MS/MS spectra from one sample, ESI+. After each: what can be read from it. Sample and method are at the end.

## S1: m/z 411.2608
411.2578 | 100 C20H35N4O5+ (precursor); 215.1419 | 41 C15H19O+; 181.1026 | 18; 298.1754 | 18 C14H24N3O4+; 409.2454 | 17; 223.1545 | 13; 201.1201 | 12; 141.1362 | 12; 187.1123 | 12 C13H15O+; 227.1039 | 10 C10H15N2O4+; 217.1137 | 10; 197.1265 | 10 C10H17N2O2+; 217.1414 | 10; 177.0902 | 9 C11H13O2+; 235.8982 | 6; 211.1402 | 4 C6H19N4O4+
Interpretation: Ion C20H35N4O5+, likely [M+H]+ of C20H34N4O5; structure open. A better scan would help confirm this. Confidence 0.77. Retention time: 153 s.

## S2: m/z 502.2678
205.0832 | 100; 240.1373 | 97; 314.1598 | 96; 230.1058 | 80 C8H16N5OS+; 187.0548 | 75; 387.1943 | 75 C18H31N2O5S+; 109.0278 | 74 C6H5O2+; 299.1096 | 70; 222.1336 | 69; 244.1294 | 66 C10H18N3O4+; 245.1751 | 63; 276.1416 | 63; 296.1641 | 59; 262.1406 | 58; 485.2782 | 56; 263.1349 | 47 C9H19N4O5+; 340.1544 | 44; 500.2960 | 37; 436.2341 | 36 C21H34N5O3S+ (loss of CH6O3); 327.1230 | 33 C16H23O5S+; 178.1339 | 25 C10H16N3+; 265.1137 | 18
Interpretation: Tentative composition C22H40N5O6S+. Another ion of the same compound would help confirm this. Confidence 0.75. Retention time: 155 s.

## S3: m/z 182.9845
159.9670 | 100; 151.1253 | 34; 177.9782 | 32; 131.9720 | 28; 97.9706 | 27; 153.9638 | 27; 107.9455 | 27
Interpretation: Reads as inorganic or metal-containing ion. Confidence 0.80. Retention time: 155 s.

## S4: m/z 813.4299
312.1911 | 100; 528.3070 | 37; 228.1708 | 27 C11H22N3O2+; 81.0906 | 26; 354.8977 | 26; 598.3245 | 25; 582.0411 | 24; 211.1492 | 23; 241.1152 | 23; 669.2159 | 22; 250.9157 | 21; 466.2446 | 21; 528.2555 | 21; 300.1637 | 21; 242.8796 | 20; 486.5454 | 20; 318.1551 | 19; 383.1870 | 19; 183.1508 | 19; 365.0951 | 19; 183.1284 | 17; 224.1422 | 17 C16H18N+; 466.2921 | 17; 682.6106 | 17; 341.2141 | 17; 744.2606 | 17; 217.0806 | 16; 233.1199 | 16
Interpretation: Ion C36H61N8O13+, likely [M+H]+ of C36H60N8O13; structure open. A better scan would help confirm this. Confidence 0.73. Retention time: 157 s.

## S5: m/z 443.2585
233.1234 | 100; 251.1360 | 25; 334.1799 | 16; 234.1249 | 15; 246.1076 | 14 C12H17NNaO3+; 271.0862 | 13; 231.1294 | 12 C8H20N2NaO4+; 402.9752 | 12; 230.1188 | 12 C14H16NO2+; 235.1349 | 11; 211.1348 | 10; 405.2155 | 10; 181.1344 | 9 C10H17N2O+; 270.1179 | 9 C13H17N3NaO2+; 262.1122 | 9; 287.1147 | 8; 441.1917 | 6; 358.1789 | 5; 234.0328 | 4
Interpretation: Composition C22H36N4NaO4+; not identified further. A better scan would help confirm this. Confidence 0.93. Retention time: 157 s.

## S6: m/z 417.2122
417.2112 | 100 C21H29N4O5+ (precursor); 302.1502 | 99 C16H20N3O3+; 155.0806 | 31 C7H11N2O2+; 263.1369 | 20; 274.1545 | 19 C15H20N3O2+; 127.0860 | 16 C6H11N2O+; 303.1524 | 13; 120.0792 | 11 C8H10N+; 116.0706 | 6 C5H10NO2+; 264.1424 | 6; 156.0892 | 5; 399.2004 | 5 C21H27N4O4+ (loss of H2O); 263.1063 | 4; 217.1230 | 3; 296.1551 | 3; 205.0780 | 3; 256.0760 | 3; 320.1746 | 3; 273.1224 | 2; 327.1915 | 2; 154.0721 | 2; 156.0655 | 2; 263.9460 | 2; 337.2018 | 2; 275.1524 | 2; 191.0690 | 2; 284.1195 | 2; 372.1899 | 2
Interpretation: Ion C21H29N4O5+, likely [M+H]+ of C21H28N4O5; structure open. Likely class: Polypeptides. A better scan would help confirm this. Confidence 0.93. Retention time: 158 s.
Structure candidates for C21H28N4O5 [M+H]+, most likely first: NCC(=O)N1CCCC1C(=O)NC(Cc1ccccc1)C(=O)N1CCCC1C(=O)O (in silico): 0.14 | not listed: 0.86

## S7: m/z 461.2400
229.1520 | 100 C11H21N2O3+; 461.2382 | 23 C20H37N4O6S+ (precursor); 245.1261 | 16; 155.0903 | 15 C6H11N4O+; 266.1201 | 12 C14H20NO2S+; 252.1784 | 12; 417.1250 | 11; 233.0908 | 11 C12H13N2O3+; 184.1512 | 11; 419.2205 | 10 C19H35N2O6S+ (loss of CH2N2); 459.2803 | 10; 459.2516 | 10; 250.1065 | 9 C13H16NO4+; 298.1611 | 9; 339.2221 | 9; 296.1530 | 9 C12H26NO5S+; 459.1900 | 9; 236.1176 | 8 C15H14N3+; 284.1531 | 8 C11H26NO5S+; 205.1000 | 8; 408.2572 | 8; 257.0846 | 8; 377.2144 | 8 C19H29N4O4+ (loss of CH8O2S); 278.1438 | 8; 150.0591 | 8 C5H12NO2S+; 444.2341 | 8; 385.1581 | 7; 258.1587 | 7
Interpretation: Ion C20H37N4O6S+, likely [M+H]+ of C20H36N4O6S; structure open. A better scan would help confirm this. Confidence 0.89. Retention time: 160 s.
Structure candidates for C20H36N4O6S [M+H]+, most likely first: CCC(C)C(NC(=O)C1CCCN1C(=O)C(CCSC)NC(=O)C(N)C(C)O)C(=O)O (in silico): 0.10 | CSCCC(NC(=O)C(N)C(C)O)C(=O)N1CCCC1C(=O)NC(CC(C)C)C(=O)O (in silico): 0.05 | not listed: 0.85

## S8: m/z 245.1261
245.1287 | 100 C14H17N2O2+ (precursor); 217.1331 | 21 C13H17N2O+ (loss of CO); 218.1395 | 13; 154.0737 | 12; 189.0933 | 7; 91.0888 | 5; 125.0588 | 5 C7H9O2+; 91.0630 | 4
Interpretation: Tentative composition C14H17N2O2+. A better scan would help confirm this. Confidence 0.89. Retention time: 160 s.
Structure candidates for C14H16N2O2 [M+H]+, most likely first: cyclo(L-Phe-D-Pro), O=C1NC(Cc2ccccc2)C(=O)N2CCCC12: 0.24 | not listed: 0.76

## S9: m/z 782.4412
555.3119 | 100; 782.4393 | 84 C35H60N9O11+ (precursor); 325.1862 | 17; 565.2549 | 17; 556.3043 | 14; 248.1345 | 14; 384.1969 | 14; 361.2193 | 13; 266.1432 | 13; 299.0827 | 13; 555.0963 | 13; 295.1895 | 13; 211.1147 | 12; 250.0923 | 12; 211.0641 | 12; 321.1247 | 12; 513.2491 | 12; 312.1982 | 11; 459.2584 | 11; 729.3033 | 11; 445.2574 | 10; 422.0632 | 10; 272.3428 | 10; 308.1349 | 10; 355.1588 | 10; 313.1970 | 9; 685.3082 | 9; 183.1481 | 9 C10H19N2O+
Interpretation: Tentatively CCC(C)C(NC(=O)C(N)CC(N)=O)C(=O)N1CCCC1C(=O)N1CCCC1C(=O)NC(CC(C)C)C(=O)NC(C(=O)NC(CCC(N)=O)C(=O)O)C(C)O or a related isomer (C35H59N9O11, [M+H]+). A better scan would help confirm this. Confidence 0.51. Retention time: 162 s.
Structure candidates for C35H59N9O11 [M+H]+, most likely first: CCC(C)C(NC(=O)C(N)CC(N)=O)C(=O)N1CCCC1C(=O)N1CCCC1C(=O)NC(CC(C)C)C(=O)NC(C(=O)NC(CCC(N)=O)C(=O)O)C(C)O: 0.21 | not listed: 0.79

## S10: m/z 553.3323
553.3339 | 100 C26H45N6O7+ (precursor); 229.1561 | 17; 212.0962 | 8; 326.1627 | 7 C10H24N5O7+; 325.1884 | 5 C15H25N4O4+; 309.1339 | 5 C16H21O6+; 230.1582 | 5; 307.1718 | 4; 87.0460 | 4; 213.1038 | 3 C13H13N2O+; 440.2574 | 3 C25H34N3O4+; 264.1368 | 3 C18H18NO+; 200.1418 | 3 C14H18N+; 234.0985 | 3; 267.1356 | 3; 211.1466 | 3 C16H19+; 244.1349 | 3 C15H18NO2+; 282.1073 | 3 C12H16N3O5+; 86.0981 | 3; 184.0829 | 3; 262.1153 | 2; 536.3163 | 2; 326.1948 | 2 C17H28NO5+; 150.0612 | 2; 344.1993 | 2; 228.1320 | 2; 309.1635 | 2; 184.1077 | 2 C8H14N3O2+
Interpretation: Ion C26H45N6O7+, likely [M+H]+ of C26H44N6O7; structure open. A better scan would help confirm this. Confidence 0.86. Retention time: 164 s.

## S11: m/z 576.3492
251.1483 | 100; 576.3502 | 85 C28H46N7O6+ (precursor); 183.1483 | 40 C10H19N2O+; 223.1572 | 33; 329.1302 | 19; 462.2415 | 18 C21H32N7O5+; 326.2039 | 17; 553.3492 | 16; 116.0749 | 15; 211.1522 | 14; 574.2975 | 14; 396.4630 | 13; 201.0383 | 13; 212.1312 | 12; 228.1089 | 12 C8H14N5O3+; 229.1514 | 12; 208.1250 | 11; 110.0718 | 10 C5H8N3+; 210.1644 | 10; 251.1023 | 10; 477.9461 | 10; 212.1611 | 10 C8H18N7+; 518.2382 | 10; 252.1544 | 9; 341.1187 | 9 C12H17N6O6+; 314.6593 | 9; 355.0776 | 9; 250.1397 | 9
Interpretation: Ion C28H46N7O6+, likely [M+H]+ of C28H45N7O6; structure open. A better scan would help confirm this. Confidence 0.93. Retention time: 165 s.
Structure candidates for C28H45N7O6 [M+H]+, most likely first: CC(C)CC(NC(=O)C1CCCN1C(=O)C(CC(C)C)NC(=O)C(N)Cc1cnc[nH]1)C(=O)N1CCCC1C(=O)O: 0.30 | CCC(C)C(NC(=O)C1CCCN1C(=O)C(NC(=O)C(N)Cc1cnc[nH]1)C(C)CC)C(=O)N1CCCC1C(=O)O (in silico): 0.03 | CCC(C)C(NC(=O)C(N)Cc1cnc[nH]1)C(=O)N1CCCC1C(=O)NC(CC(C)C)C(=O)N1CCCC1C(=O)O (in silico): 0.03 | not listed: 0.64

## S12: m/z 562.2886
229.1515 | 100; 562.2922 | 28 C24H44N5O8S+ (precursor); 230.1509 | 17; 185.0941 | 15; 360.1920 | 10; 203.1031 | 9 C8H15N2O4+; 231.1544 | 9; 175.1113 | 8 C12H15O+; 104.0502 | 8 C7H6N+; 183.1441 | 8; 431.2138 | 7; 233.0931 | 7; 361.2042 | 7; 249.1126 | 6; 425.2295 | 6; 426.3119 | 6; 538.2834 | 6; 229.1138 | 6 C5H17N4O6+; 316.1359 | 6 C14H22NO7+; 525.2050 | 6; 226.1201 | 5; 560.2911 | 5; 346.9778 | 5; 489.1229 | 5; 354.1910 | 5; 235.1212 | 4; 554.3302 | 4; 167.0820 | 4 C8H11N2O2+
Interpretation: Ion C24H44N5O8S+, likely [M+H]+ of C24H43N5O8S; structure open. A better scan would help confirm this. Confidence 0.84. Retention time: 166 s.

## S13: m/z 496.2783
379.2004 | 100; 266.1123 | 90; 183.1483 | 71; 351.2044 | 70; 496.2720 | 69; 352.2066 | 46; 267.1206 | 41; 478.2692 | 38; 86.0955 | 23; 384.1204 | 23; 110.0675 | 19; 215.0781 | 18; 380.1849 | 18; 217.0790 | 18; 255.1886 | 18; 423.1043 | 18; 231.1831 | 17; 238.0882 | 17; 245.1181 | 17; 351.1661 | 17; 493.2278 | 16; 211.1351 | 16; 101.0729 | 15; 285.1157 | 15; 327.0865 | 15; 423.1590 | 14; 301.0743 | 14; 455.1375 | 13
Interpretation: Mass differences fit H2O to 478.2692. By mass alone: 86.0955 C5H12N+. Possible markers: 86.0955 (leucine or isoleucine immonium). No formula scored well. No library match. Retention time: 170 s.

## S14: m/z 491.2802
245.1265 | 100 C14H17N2O2+; 246.1292 | 19; 229.1538 | 15 C11H21N2O3+; 244.1503 | 12; 244.0572 | 12; 357.2520 | 12; 183.1532 | 11; 217.1270 | 10 C8H17N4O3+; 219.1265 | 10; 120.0778 | 9; 217.0786 | 9; 263.1287 | 8; 344.1754 | 5 C22H22N3O+; 372.7907 | 5; 226.9474 | 4; 365.1729 | 4
Interpretation: Ion C25H39N4O6+, likely [M+H]+ of C25H38N4O6; structure open. A better scan would help confirm this. Confidence 0.88. Retention time: 170 s.
Structure candidates for C25H38N4O6 [M+H]+, most likely first: tyrosyl-l-valyl-l-prolyl-l-leucine, CC(C)CC(NC(=O)C1CCCN1C(=O)C(NC(=O)C(N)Cc1ccc(O)cc1)C(C)C)C(=O)O: 0.23 | CCC(C)C(NC(=O)C1CCCN1C(=O)C(NC(=O)C(N)Cc1ccc(O)cc1)C(C)C)C(=O)O (in silico): 0.05 | not listed: 0.72

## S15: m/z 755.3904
755.3950 | 100 C33H55N8O12+ (precursor); 212.1037 | 99; 229.1513 | 84; 527.2583 | 32; 230.1529 | 22; 413.2068 | 21; 737.4205 | 18; 440.2448 | 18; 599.0650 | 16; 738.3671 | 16 C33H52N7O12+ (loss of NH3); 553.3347 | 15; 442.2434 | 15; 753.4127 | 15; 181.0990 | 14 C14H13+; 213.1037 | 14; 482.2236 | 13; 385.1975 | 12; 273.0329 | 12; 229.0876 | 11; 245.1336 | 11; 343.2025 | 11; 460.1561 | 11; 413.1704 | 11; 338.1429 | 10; 293.1377 | 10; 338.2118 | 10; 343.1521 | 10; 169.1342 | 10 C9H17N2O+
Interpretation: Ion C33H55N8O12+, likely [M+H]+ of C33H54N8O12; structure open. A better scan would help confirm this. Confidence 0.83. Retention time: 171 s.

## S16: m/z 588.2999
588.3040 | 100 C29H42N5O8+ (precursor); 344.1797 | 61; 199.1062 | 19 C9H15N2O3+; 217.1241 | 14; 227.0945 | 14; 417.1316 | 11 C20H21N2O8+; 211.1473 | 10 C16H19+; 229.1172 | 10 C10H17N2O4+; 491.2567 | 9; 196.0907 | 9 C5H14N3O5+; 245.1296 | 9; 536.1536 | 9; 446.2647 | 9 C24H36N3O5+; 320.8518 | 8; 259.1152 | 7; 266.1230 | 7; 474.2750 | 7; 520.2395 | 7 C24H34N5O8+ (loss of C5H8); 228.1121 | 7 C13H14N3O+; 285.0832 | 6; 326.1973 | 6; 133.0579 | 6; 276.0654 | 6 C17H10NO3+; 378.1722 | 5; 289.1555 | 5; 571.3006 | 5; 254.1493 | 5 C12H20N3O3+; 364.1665 | 5
Interpretation: Ion C29H42N5O8+, likely [M+H]+ of C29H41N5O8; structure open. A better scan would help confirm this. Confidence 0.85. Retention time: 176 s.

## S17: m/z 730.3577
730.3646 | 100 C35H52N7O8S+ (precursor); 244.1620 | 53 C11H22N3O3+; 689.3106 | 21; 728.4066 | 19; 245.1699 | 16; 186.0895 | 14 C12H12NO+; 212.1306 | 14; 664.8562 | 13; 363.1823 | 13; 483.2868 | 13; 497.2086 | 13; 226.1532 | 12 C11H20N3O2+; 573.3099 | 12; 500.2055 | 12; 522.2797 | 12; 374.1765 | 12; 291.0660 | 11; 120.0775 | 11; 342.1594 | 11; 118.0838 | 11; 528.2842 | 11; 218.1325 | 11 C9H20N3OS+; 310.0677 | 11; 315.1976 | 11; 171.0717 | 10; 248.1439 | 10; 474.2590 | 10; 308.1434 | 10
Interpretation: Ion C35H52N7O8S+, likely [M+H]+ of C35H51N7O8S; structure open. Likely class: Polypeptides. A better scan would help confirm this. Confidence 0.91. Retention time: 179 s.
Structure candidates for C35H51N7O8S [M+H]+, most likely first: CSCCC(NC(=O)C1CCC(=O)N1)C(=O)N1CCCC1C(=O)NC(Cc1ccccc1)C(=O)N1CCCC1C(=O)NC(CCCCN)C(=O)O (in silico): 0.20 | not listed: 0.80

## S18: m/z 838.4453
838.4495 | 100 C41H60N9O10+ (precursor); 365.2184 | 42; 337.2261 | 28; 836.0564 | 19; 240.1795 | 17; 594.3240 | 15; 363.1779 | 15; 371.0850 | 12; 213.0911 | 12; 434.2834 | 12; 663.2481 | 12; 155.0788 | 11; 183.1513 | 11; 595.3192 | 10; 183.1129 | 10 C9H15N2O2+; 490.2398 | 10; 611.3224 | 10; 525.2488 | 9; 226.9137 | 9; 285.1941 | 9; 609.3546 | 9; 502.2602 | 9; 399.2007 | 8; 592.3306 | 8; 720.2585 | 8; 808.3701 | 8; 252.1330 | 8; 610.3483 | 8
Interpretation: Ion C41H60N9O10+, likely [M+H]+ of C41H59N9O10; structure open. A better scan would help confirm this. Confidence 0.81. Retention time: 181 s.
Structure candidates for C41H59N9O10 [M+H]+, most likely first: CCC(C)C(NC(=O)C1CCCN1C(=O)CNC(=O)C1CCCN1C(=O)C(Cc1ccccc1)NC(=O)C1CCCN1)C(=O)N1CCCC1C(=O)NC(CC(N)=O)C(=O)O: 0.35 | CC(C)CC(NC(=O)C1CCCN1C(=O)CNC(=O)C1CCCN1C(=O)C(Cc1ccccc1)NC(=O)C1CCCN1)C(=O)N1CCCC1C(=O)NC(CC(N)=O)C(=O)O (in silico): 0.03 | not listed: 0.62

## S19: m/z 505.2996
229.1573 | 100 C16H21O+; 230.1602 | 35; 249.1644 | 25 C19H21+; 231.1439 | 18 C9H19N4O3+; 187.0639 | 15; 245.1221 | 15 C9H17N4O4+; 228.1358 | 14; 212.0952 | 13; 232.1421 | 13 C13H18N3O+; 230.1256 | 12; 336.1673 | 12; 201.1210 | 12 C9H17N2O3+; 277.1603 | 12; 346.2113 | 12; 362.1978 | 11; 272.1632 | 11 C17H22NO2+; 487.2995 | 10; 358.9440 | 10; 278.1418 | 9; 350.0724 | 9; 409.1786 | 9; 259.1349 | 8; 428.9597 | 8; 339.9629 | 8; 385.1679 | 6; 475.2367 | 5; 467.8815 | 4; 229.8189 | 3
Interpretation: Tentatively CCC(C)C(NC(=O)C1CCCN1C(=O)C(NC(=O)C(N)Cc1ccc(O)cc1)C(C)CC)C(=O)O or a related isomer (C26H40N4O6, [M+H]+). A better scan would help confirm this. Confidence 0.52. Retention time: 181 s.
Structure candidates for C26H40N4O6 [M+H]+, most likely first: CCC(C)C(NC(=O)C1CCCN1C(=O)C(NC(=O)C(N)Cc1ccc(O)cc1)C(C)CC)C(=O)O: 0.34 | CCC(C)C(NC(=O)C1CCCN1C(=O)C(CC(C)C)NC(=O)C(N)Cc1ccc(O)cc1)C(=O)O (in silico): 0.03 | not listed: 0.63

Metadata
Source: Staphylococcus aureus
MS platform: maXis
Material: bacterial isolate extract
Extract: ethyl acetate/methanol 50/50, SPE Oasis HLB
Clinical group: atopic dermatitis
Data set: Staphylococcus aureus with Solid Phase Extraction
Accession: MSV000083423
